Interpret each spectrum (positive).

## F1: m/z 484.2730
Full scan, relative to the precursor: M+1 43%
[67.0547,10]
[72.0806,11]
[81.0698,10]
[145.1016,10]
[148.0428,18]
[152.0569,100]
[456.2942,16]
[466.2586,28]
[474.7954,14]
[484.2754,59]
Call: The ion is C25H42NO6S+. A better scan would help confirm this. Much of the strong signal is not assigned to this ion. Observed at 10.6 min. Energy setting: 32.

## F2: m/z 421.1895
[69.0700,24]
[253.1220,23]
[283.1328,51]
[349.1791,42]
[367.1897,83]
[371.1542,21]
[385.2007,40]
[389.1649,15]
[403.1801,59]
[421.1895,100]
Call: Precursor loses H2O to 403.1801. By mass alone: 69.0700 C5H9+. The spectrum may be mixed. Observed at 10.6 min. Energy setting: 32.

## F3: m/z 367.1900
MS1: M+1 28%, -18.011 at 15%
[69.0700,25] [C5H9+]
[187.0752,12] [C12H11O2+]
[253.1225,20] [C17H17O2+]
[265.1210,14]
[269.1162,14]
[283.1333,34] [C18H19O3+ (loss of C5H8O)]
[299.1983,13]
[321.1850,16] [C22H25O2+ (loss of CH2O2)]
[349.1779,40]
[367.1908,100] [C23H27O4+ precursor]
Call: The ion is C23H27O4+. Observed at 10.6 min. Energy setting: 32.

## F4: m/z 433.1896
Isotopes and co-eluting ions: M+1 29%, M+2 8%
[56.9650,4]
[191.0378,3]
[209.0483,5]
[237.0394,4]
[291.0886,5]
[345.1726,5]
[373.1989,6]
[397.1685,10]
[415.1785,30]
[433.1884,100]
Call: Precursor loses H2O to 415.1785, 2 H2O to 397.1685. Observed at 10.6 min. Energy setting: 32.

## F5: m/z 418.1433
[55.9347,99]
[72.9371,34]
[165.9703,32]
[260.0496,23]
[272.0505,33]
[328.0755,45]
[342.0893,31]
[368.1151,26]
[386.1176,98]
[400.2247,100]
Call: Probably not a sample metabolite as such: iron adduct ion, FeC18H33NO4Cl+. A better scan would help confirm this. The spectrum may be mixed. Observed at 10.6 min. Energy setting: 32.

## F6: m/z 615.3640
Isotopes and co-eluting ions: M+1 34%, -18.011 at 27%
[146.0964,29] [C10H12N+]
[172.0761,10] [C11H10NO+]
[263.1394,10] [C14H19N2O3+]
[289.1535,23]
[315.1321,12] [C14H21NO7+•]
[418.2751,12] [C28H36NO2+]
[436.2846,27] [C28H38NO3+]
[454.2953,43] [C28H40NO4+]
[482.2865,13] [C26H42O8+•]
[597.3523,100] [C34H49N2O7+ (loss of H2O)]
Call: Ion formula probably C34H51N2O8+. Observed at 10.6 min. Energy setting: 32.

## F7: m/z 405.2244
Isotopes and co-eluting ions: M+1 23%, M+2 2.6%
[373.1878,1]
[387.2153,9] [C21H32NaO5+ (loss of H2O)]
[391.1831,1]
[405.2247,100] [C21H34NaO6+ precursor]
Call: Ion formula probably C21H34NaO6+. Observed at 10.6 min. Energy setting: 32.
Structure candidates for C21H34O6 [M+Na]+, most likely first: Stemphyloxin I, CCC(CO)C1C(C)(O)C(=O)C2CC(C)(O)CC(C)C2C1(C)C(=O)C=CO (0.13); Bicycloalternarene B, CC(=CCCC(C)(O)C1CC2=C(CCC(O)C2=O)O1)CCC(O)C(C)(C)O (0.04); none of these (0.83)

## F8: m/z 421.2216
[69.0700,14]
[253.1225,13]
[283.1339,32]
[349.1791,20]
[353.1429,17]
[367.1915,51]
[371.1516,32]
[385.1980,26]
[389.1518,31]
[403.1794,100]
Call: The ion is C23H33O7+. The spectrum may be mixed. Observed at 10.6 min. Energy setting: 32.

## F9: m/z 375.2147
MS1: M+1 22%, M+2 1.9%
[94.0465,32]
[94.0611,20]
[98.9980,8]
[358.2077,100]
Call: The ion is C20H32NaO5+. This ion alone may not settle the call. Much of the strong signal is not assigned to this ion. Observed at 10.6 min. Energy setting: 32.

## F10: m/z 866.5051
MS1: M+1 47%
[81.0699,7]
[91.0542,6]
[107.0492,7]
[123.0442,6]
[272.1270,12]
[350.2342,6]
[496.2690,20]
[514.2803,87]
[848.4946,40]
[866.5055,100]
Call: Precursor loses H2O to 848.4946. By mass alone: 123.0442 C7H7O2+, 107.0492 C7H7O+, 91.0542 C7H7+, 81.0699 C6H9+. Observed at 10.6 min. Energy setting: 32.

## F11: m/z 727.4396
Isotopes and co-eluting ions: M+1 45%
[357.1945,4]
[375.2138,100] [C20H32NaO5+]
Call: Ion formula probably C40H64NaO10+. A better scan would help confirm this. Observed at 10.6 min. Energy setting: 32.

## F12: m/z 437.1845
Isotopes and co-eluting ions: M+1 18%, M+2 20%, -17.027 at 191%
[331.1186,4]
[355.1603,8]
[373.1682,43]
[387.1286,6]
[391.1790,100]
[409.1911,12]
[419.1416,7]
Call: Precursor loses CH2O2 to 391.1790, CH2O2 + H2O to 373.1682. Observed at 10.6 min. Energy setting: 32.

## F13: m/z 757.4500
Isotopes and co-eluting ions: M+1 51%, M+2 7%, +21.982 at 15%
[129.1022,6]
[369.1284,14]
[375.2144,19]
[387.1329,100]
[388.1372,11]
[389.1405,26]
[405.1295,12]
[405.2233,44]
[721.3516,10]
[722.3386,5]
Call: Ion formula probably C41H66NaO11+. Observed at 10.6 min. Energy setting: 32.

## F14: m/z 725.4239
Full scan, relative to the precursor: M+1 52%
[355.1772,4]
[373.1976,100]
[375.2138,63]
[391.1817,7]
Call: Not annotated. Observed at 10.6 min. Energy setting: 32.

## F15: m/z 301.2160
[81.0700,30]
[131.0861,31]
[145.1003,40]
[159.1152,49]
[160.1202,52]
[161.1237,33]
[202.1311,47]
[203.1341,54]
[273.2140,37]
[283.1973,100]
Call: By mass alone: 131.0861 C10H11+, 81.0700 C6H9+. The spectrum may be mixed. Observed at 10.6 min. Energy setting: 32.

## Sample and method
Organism: Homo sapiens
Instrument: Thermo Q Exactive HF-X Orbitrap
Run details: birth outcome: Not-live birth; clinical group: low semen quality; material: seminal plasma; chromatography: Reversed phase; Acquity UPLC HSS T3 C18 (100 x 2.1mm, 1.8um); seminal quality: LSQ
Project: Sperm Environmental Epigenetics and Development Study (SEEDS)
